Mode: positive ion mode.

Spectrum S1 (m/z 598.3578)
{"mz": [428.250, 171.076, 284.161, 145.097, 454.265, 86.096, 426.271, 188.103, 86.060, 143.081, 341.182, 258.181, 256.165, 143.118], "intensity": [1.000, 0.980, 0.739, 0.570, 0.351, 0.279, 0.261, 0.255, 0.210, 0.191, 0.173, 0.173, 0.155, 0.104], "assignment": ["C19H34N5O6+", "C7H11N2O3+", "C13H22N3O4+", "C6H13N2O2+", "C21H36N5O6+", "C5H12N+", "C20H36N5O5+", "C7H14N3O3+", "C4H8NO+", "C6H11N2O2+", "C15H25N4O5+", "C12H24N3O3+", "C12H22N3O3+", "C7H15N2O+"]}
ID: C27H48N7O8+; most likely C27H47N7O8 as [M+H]+. No structure assigned. It comes off at 211 s.

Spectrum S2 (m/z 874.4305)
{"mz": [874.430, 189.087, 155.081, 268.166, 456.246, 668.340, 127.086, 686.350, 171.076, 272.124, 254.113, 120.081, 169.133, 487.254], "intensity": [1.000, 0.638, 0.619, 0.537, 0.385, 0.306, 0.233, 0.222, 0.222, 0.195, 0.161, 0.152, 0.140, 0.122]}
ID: Small ions: 171.076 C7H11N2O3+, 169.133 C9H17N2O+, 120.081 C8H10N+. It comes off at 218 s.

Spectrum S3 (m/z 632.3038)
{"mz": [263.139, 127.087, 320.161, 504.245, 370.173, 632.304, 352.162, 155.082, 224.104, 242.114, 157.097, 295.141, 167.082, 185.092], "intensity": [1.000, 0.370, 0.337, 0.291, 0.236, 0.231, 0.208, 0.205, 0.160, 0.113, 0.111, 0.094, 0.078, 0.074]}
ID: Small ions: 167.082 C8H11N2O2+, 157.097 C7H13N2O2+. Candidate ion formulas, none certain: C28H46N3O13+ (score 0.08, explains 100%). It comes off at 217 s.

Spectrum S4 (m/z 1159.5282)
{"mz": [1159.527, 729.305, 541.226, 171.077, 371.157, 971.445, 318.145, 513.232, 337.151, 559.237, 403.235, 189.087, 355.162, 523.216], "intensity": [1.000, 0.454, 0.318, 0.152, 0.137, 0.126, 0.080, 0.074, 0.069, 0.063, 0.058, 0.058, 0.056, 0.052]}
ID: Small ions: 171.077 C7H11N2O3+. It comes off at 222 s.

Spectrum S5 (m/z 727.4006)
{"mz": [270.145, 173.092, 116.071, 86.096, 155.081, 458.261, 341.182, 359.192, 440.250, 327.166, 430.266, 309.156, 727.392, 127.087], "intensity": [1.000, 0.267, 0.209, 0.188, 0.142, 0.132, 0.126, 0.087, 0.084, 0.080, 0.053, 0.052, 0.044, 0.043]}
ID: Small ions: 173.092 C7H13N2O3+, 116.071 C5H10NO2+, 86.096 C5H12N+. It comes off at 211 s.

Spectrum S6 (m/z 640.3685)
{"mz": [229.155, 357.177, 187.108, 127.086, 640.365, 286.177, 484.276, 155.081, 86.096, 399.224, 238.119, 412.220, 171.076, 86.060], "intensity": [1.000, 0.596, 0.481, 0.448, 0.368, 0.353, 0.338, 0.294, 0.290, 0.273, 0.259, 0.228, 0.227, 0.200], "assignment": ["C11H21N2O3+", "C15H25N4O6+", "C8H15N2O3+", "", "C29H50N7O9+ (precursor)", "", "C22H38N5O7+", "", "C5H12N+", "C18H31N4O6+", "C11H16N3O3+", "C18H30N5O6+", "C7H11N2O3+", "C4H8NO+"]}
ID: C29H50N7O9+; most likely C29H49N7O9 as [M+H]+. No structure assigned. This scan alone may not settle the call. It comes off at 211 s.

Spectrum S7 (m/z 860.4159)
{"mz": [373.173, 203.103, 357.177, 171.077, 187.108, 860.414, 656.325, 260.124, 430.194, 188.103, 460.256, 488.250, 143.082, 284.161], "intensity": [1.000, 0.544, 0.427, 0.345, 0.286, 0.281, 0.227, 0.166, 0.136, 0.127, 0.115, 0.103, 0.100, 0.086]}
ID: Small ions: 171.077 C7H11N2O3+, 143.082 C6H11N2O2+. It comes off at 227 s.

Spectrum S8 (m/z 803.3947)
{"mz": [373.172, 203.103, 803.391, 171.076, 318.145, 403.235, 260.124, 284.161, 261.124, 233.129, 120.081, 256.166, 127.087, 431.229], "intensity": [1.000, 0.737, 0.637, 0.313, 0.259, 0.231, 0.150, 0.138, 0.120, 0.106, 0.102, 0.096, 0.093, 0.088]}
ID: Small ions: 171.076 C7H11N2O3+, 120.081 C8H10N+. It comes off at 227 s.

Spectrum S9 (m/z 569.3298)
{"mz": [270.145, 229.155, 383.229, 173.092, 155.082, 116.071, 127.087, 286.177, 86.096, 286.140, 369.213, 183.149, 282.182, 183.113], "intensity": [1.000, 0.380, 0.348, 0.302, 0.239, 0.228, 0.116, 0.114, 0.057, 0.044, 0.034, 0.029, 0.027, 0.026], "assignment": ["C12H20N3O4+", "C11H21N2O3+", "C18H31N4O5+", "C7H13N2O3+", "", "C5H10NO2+", "", "C13H24N3O4+", "C5H12N+", "C12H20N3O5+", "", "", "", ""]}
ID: Ion formula probably C26H45N6O8+. This scan alone may not settle the call. It comes off at 214 s.

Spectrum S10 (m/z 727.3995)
{"mz": [270.145, 173.092, 86.096, 116.071, 341.182, 440.250, 155.082, 458.261, 309.156, 412.256, 327.166, 127.087, 727.392, 264.135], "intensity": [1.000, 0.239, 0.189, 0.180, 0.167, 0.163, 0.149, 0.083, 0.063, 0.056, 0.055, 0.050, 0.041, 0.040], "assignment": ["C12H20N3O4+", "C7H13N2O3+", "C5H12N+", "C5H10NO2+", "", "", "", "", "", "", "", "", "C32H55N8O11+ (precursor)", ""]}
ID: C32H55N8O11+; most likely C32H54N8O11 as [M+H]+. No structure assigned. Class: Carboxylic acids and derivatives. This scan alone may not settle the call. It comes off at 226 s.

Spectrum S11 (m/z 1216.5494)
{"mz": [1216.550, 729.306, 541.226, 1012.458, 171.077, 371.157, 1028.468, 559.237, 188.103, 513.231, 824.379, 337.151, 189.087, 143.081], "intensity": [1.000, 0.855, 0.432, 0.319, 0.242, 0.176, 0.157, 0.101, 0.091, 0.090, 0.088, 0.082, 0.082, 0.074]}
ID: Small ions: 171.077 C7H11N2O3+, 143.081 C6H11N2O2+. It comes off at 223 s.

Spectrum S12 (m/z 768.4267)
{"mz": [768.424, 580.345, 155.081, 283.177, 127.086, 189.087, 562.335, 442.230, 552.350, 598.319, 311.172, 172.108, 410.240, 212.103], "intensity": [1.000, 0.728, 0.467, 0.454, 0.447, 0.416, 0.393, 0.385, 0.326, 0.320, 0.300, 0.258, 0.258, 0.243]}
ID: Small ions: 172.108 C7H14N3O2+. It comes off at 219 s.

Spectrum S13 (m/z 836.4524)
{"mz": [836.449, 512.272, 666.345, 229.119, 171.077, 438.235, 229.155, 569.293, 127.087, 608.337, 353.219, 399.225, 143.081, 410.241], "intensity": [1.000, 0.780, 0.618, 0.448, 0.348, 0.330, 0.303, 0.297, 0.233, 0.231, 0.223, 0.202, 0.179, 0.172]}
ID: Small ions: 171.077 C7H11N2O3+, 143.081 C6H11N2O2+. It comes off at 225 s.

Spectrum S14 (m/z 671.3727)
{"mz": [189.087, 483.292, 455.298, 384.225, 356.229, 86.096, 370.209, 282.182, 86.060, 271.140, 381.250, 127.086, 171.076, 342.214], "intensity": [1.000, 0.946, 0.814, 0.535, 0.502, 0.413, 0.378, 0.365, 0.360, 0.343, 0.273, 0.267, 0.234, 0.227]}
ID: Small ions: 171.076 C7H11N2O3+, 86.096 C5H12N+, 86.060 C4H8NO+. It comes off at 208 s.

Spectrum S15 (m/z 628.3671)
{"mz": [359.193, 171.077, 270.145, 86.096, 127.087, 143.082, 271.149, 86.060, 539.319, 155.082, 189.123, 242.150, 511.323, 272.151], "intensity": [1.000, 0.623, 0.554, 0.218, 0.156, 0.140, 0.133, 0.132, 0.120, 0.109, 0.101, 0.091, 0.083, 0.079], "assignment": ["C15H27N4O6+", "C7H11N2O3+", "", "C5H12N+", "", "C6H11N2O2+", "", "C4H8NO+", "C25H43N6O7+ (C3H7NO2 lost)", "", "C8H17N2O3+", "C11H20N3O3+", "C24H43N6O6+", ""]}
ID: C28H50N7O9+; most likely C28H49N7O9 as [M+H]+. No structure assigned. It comes off at 221 s.

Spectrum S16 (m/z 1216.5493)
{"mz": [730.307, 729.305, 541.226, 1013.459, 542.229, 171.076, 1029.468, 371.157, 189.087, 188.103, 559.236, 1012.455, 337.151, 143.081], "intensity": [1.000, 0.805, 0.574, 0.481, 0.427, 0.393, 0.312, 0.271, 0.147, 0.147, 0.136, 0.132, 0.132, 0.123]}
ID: Small ions: 171.076 C7H11N2O3+, 143.081 C6H11N2O2+. It comes off at 227 s.

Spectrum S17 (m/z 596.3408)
{"mz": [155.081, 127.087, 286.176, 343.197, 596.338, 254.150, 86.096, 183.149, 268.166, 169.134, 369.213, 481.275, 211.144, 311.171], "intensity": [1.000, 0.984, 0.548, 0.470, 0.420, 0.416, 0.285, 0.269, 0.212, 0.183, 0.168, 0.146, 0.133, 0.131], "assignment": ["", "", "", "C15H27N4O5+", "C27H46N7O8+ (precursor)", "C12H20N3O3+", "C5H12N+", "C10H19N2O+", "C13H22N3O3+", "C9H17N2O+", "C17H29N4O5+", "C22H37N6O6+", "C11H19N2O2+", ""]}
ID: C27H46N7O8+; most likely C27H45N7O8 as [M+H]+. No structure assigned. Class: Polypeptides. It comes off at 218 s.

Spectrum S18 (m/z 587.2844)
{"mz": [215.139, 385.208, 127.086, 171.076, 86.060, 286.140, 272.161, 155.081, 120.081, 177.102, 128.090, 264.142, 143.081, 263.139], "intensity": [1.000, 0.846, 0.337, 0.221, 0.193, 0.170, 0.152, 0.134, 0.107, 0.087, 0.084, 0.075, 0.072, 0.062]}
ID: Small ions: 171.076 C7H11N2O3+, 143.081 C6H11N2O2+, 120.081 C8H10N+, 86.060 C4H8NO+. It comes off at 211 s.

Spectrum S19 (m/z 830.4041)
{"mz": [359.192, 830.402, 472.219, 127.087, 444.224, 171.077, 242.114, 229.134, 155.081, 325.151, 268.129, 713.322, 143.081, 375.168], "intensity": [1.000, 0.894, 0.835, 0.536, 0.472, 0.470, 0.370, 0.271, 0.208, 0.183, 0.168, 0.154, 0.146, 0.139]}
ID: Small ions: 171.077 C7H11N2O3+, 143.081 C6H11N2O2+. It comes off at 218 s.

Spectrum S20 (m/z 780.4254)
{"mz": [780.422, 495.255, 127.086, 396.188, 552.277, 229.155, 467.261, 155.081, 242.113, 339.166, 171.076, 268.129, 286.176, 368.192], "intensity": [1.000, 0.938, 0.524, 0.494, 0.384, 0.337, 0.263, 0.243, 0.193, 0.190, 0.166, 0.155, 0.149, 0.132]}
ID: Small ions: 171.076 C7H11N2O3+. It comes off at 228 s.

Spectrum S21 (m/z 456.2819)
{"mz": [229.155, 127.087, 286.176, 70.065, 155.082, 143.118, 72.081, 86.096, 395.229, 171.113, 269.150, 167.082, 268.166, 228.134], "intensity": [1.000, 0.921, 0.863, 0.801, 0.475, 0.276, 0.168, 0.073, 0.065, 0.063, 0.061, 0.060, 0.047, 0.043], "assignment": ["C11H21N2O3+", "", "C13H24N3O4+", "C4H8N+", "", "C7H15N2O+", "C4H10N+", "C5H12N+", "C19H31N4O5+ (C2H7NO lost)", "C8H15N2O2+", "C13H21N2O4+", "C8H11N2O2+", "C13H22N3O3+", "C10H18N3O3+"]}
ID: Tentatively CCC(C)C(NC(=O)CNC(=O)C(CC(C)C)NC(=O)C1CCCN1C(=O)CN)C(=O)O or a related isomer (C21H37N5O6, [M+H]+). Class: Polypeptides. It comes off at 217 s.

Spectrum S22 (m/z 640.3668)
{"mz": [357.177, 187.108, 399.225, 229.155, 86.096, 171.077, 509.308, 127.087, 183.150, 86.060, 244.130, 169.134, 329.194, 155.082], "intensity": [1.000, 0.735, 0.453, 0.358, 0.273, 0.181, 0.155, 0.146, 0.142, 0.125, 0.123, 0.122, 0.114, 0.105], "assignment": ["C15H25N4O6+", "C8H15N2O3+", "C18H31N4O6+", "C11H21N2O3+", "C5H12N+", "C7H11N2O3+", "C24H41N6O6+", "", "C10H19N2O+", "C4H8NO+", "", "C9H17N2O+", "C13H25N6O4+", ""]}
ID: C29H50N7O9+; most likely C29H49N7O9 as [M+H]+. No structure assigned. This scan alone may not settle the call. It comes off at 229 s.

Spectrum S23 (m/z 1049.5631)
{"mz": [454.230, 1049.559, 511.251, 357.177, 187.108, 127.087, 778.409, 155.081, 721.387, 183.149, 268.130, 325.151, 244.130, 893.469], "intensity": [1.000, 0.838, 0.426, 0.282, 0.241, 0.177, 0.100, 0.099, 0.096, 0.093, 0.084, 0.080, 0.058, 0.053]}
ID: No confident match or formula. It comes off at 232 s.

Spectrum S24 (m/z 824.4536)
{"mz": [229.118, 597.345, 183.149, 127.086, 579.333, 230.122, 155.081, 540.322, 497.281, 596.342, 522.312, 286.140, 409.227, 554.300], "intensity": [1.000, 0.534, 0.440, 0.434, 0.395, 0.384, 0.336, 0.290, 0.221, 0.215, 0.204, 0.195, 0.193, 0.193], "assignment": ["C10H17N2O4+", "", "C10H19N2O+", "", "", "", "", "", "", "", "", "", "", ""]}
ID: C37H62N9O12+; most likely C37H61N9O12 as [M+H]+. No structure assigned. This scan alone may not settle the call. It comes off at 227 s.

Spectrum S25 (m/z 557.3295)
{"mz": [288.156, 86.060, 171.077, 86.096, 244.130, 216.098, 143.082, 72.081, 329.182, 229.155, 189.087, 175.108, 127.087, 270.145], "intensity": [1.000, 0.299, 0.227, 0.213, 0.144, 0.116, 0.090, 0.066, 0.063, 0.053, 0.043, 0.043, 0.040, 0.032], "assignment": ["C12H22N3O5+", "C4H8NO+", "C7H11N2O3+", "C5H12N+", "C10H18N3O4+", "C8H14N3O4+", "C6H11N2O2+", "C4H10N+", "C14H25N4O5+", "C11H21N2O3+", "C7H13N2O4+", "C7H15N2O3+", "", ""]}
ID: C25H45N6O8+; most likely C25H44N6O8 as [M+H]+. No structure assigned. It comes off at 229 s.

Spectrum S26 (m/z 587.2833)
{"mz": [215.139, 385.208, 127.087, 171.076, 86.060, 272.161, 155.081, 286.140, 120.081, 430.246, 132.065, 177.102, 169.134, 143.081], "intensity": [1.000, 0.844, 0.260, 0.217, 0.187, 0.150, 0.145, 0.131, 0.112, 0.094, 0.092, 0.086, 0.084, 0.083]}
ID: Small ions: 171.076 C7H11N2O3+, 169.134 C9H17N2O+, 143.081 C6H11N2O2+, 132.065 C5H10NO3+, 120.081 C8H10N+, 86.060 C4H8NO+. It comes off at 212 s.

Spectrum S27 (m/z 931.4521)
{"mz": [456.245, 189.087, 743.370, 155.081, 268.166, 727.359, 725.360, 272.124, 931.447, 539.281, 171.077, 521.272, 254.114, 511.286], "intensity": [1.000, 0.934, 0.701, 0.670, 0.631, 0.473, 0.446, 0.366, 0.365, 0.350, 0.292, 0.256, 0.234, 0.175], "assignment": ["", "C7H13N2O4+", "", "", "C13H22N3O3+", "", "", "", "C46H60N12NaO8+ (precursor)", "", "C7H11N2O3+", "", "", ""]}
ID: Ion formula probably C46H60N12NaO8+. Another ion of the same compound would help confirm this. It comes off at 224 s.

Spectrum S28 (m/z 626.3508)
{"mz": [270.145, 173.092, 240.134, 116.071, 155.081, 143.118, 127.087, 339.202, 258.145, 171.113, 302.150, 86.096, 440.250, 311.208], "intensity": [1.000, 0.252, 0.215, 0.191, 0.177, 0.148, 0.096, 0.083, 0.079, 0.049, 0.046, 0.038, 0.034, 0.033], "assignment": ["C12H20N3O4+", "C7H13N2O3+", "C11H18N3O3+", "C5H10NO2+", "", "C7H15N2O+", "", "", "C11H20N3O4+", "C8H15N2O2+", "C16H20N3O3+", "", "", ""]}
ID: C28H48N7O9+; most likely C28H47N7O9 as [M+H]+. No structure assigned. Class: Polypeptides. It comes off at 221 s.

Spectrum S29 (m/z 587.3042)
{"mz": [127.087, 86.096, 143.118, 263.139, 211.181, 155.082, 343.162, 428.251, 472.219, 325.151, 171.077, 86.060, 132.066, 286.141], "intensity": [1.000, 0.468, 0.442, 0.408, 0.395, 0.317, 0.280, 0.265, 0.251, 0.200, 0.198, 0.196, 0.195, 0.188], "assignment": ["", "C5H12N+", "C7H15N2O+", "C14H19N2O3+", "C12H23N2O+", "", "", "", "", "", "C7H11N2O3+", "C4H8NO+", "C5H10NO3+", "C12H20N3O5+"]}
ID: C25H43N6O10+; most likely C25H42N6O10 as [M+H]+. No structure assigned. This scan alone may not settle the call. It comes off at 212 s.

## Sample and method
Organism or sample type: Burkholderia
Instrument: Orbitrap ID-X
Sample: medium: 2S4G; extract: XAD resin; method: Orbitrap ID-X LC-MS/MS
Study: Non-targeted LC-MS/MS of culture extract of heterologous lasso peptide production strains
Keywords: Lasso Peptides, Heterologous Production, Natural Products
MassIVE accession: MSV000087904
